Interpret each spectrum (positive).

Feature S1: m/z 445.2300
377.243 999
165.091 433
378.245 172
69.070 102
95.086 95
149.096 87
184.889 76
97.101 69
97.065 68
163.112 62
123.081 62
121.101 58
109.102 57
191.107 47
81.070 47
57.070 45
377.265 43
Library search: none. No confident formula. Low-mass fragments fit 149.096 C10H13O+, 95.086 C7H11+, 69.070 C5H9+. tR 7.0 min.

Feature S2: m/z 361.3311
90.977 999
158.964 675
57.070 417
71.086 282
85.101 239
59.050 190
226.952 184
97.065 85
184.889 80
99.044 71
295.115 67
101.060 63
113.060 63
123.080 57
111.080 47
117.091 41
Best ion formula, uncertain: C21H45O4+. Some main peaks are unassigned, so the spectrum may be mixed. tR 7.1 min.

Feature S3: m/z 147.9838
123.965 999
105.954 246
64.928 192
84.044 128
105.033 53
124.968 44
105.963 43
Likely inorganic or metal-containing ion. tR 8.5 min.

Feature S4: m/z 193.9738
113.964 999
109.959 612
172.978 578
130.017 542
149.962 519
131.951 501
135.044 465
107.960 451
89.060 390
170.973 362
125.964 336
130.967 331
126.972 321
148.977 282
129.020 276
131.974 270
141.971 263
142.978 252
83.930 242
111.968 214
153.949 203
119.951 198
Likely inorganic or metal-containing ion. tR 8.5 min.

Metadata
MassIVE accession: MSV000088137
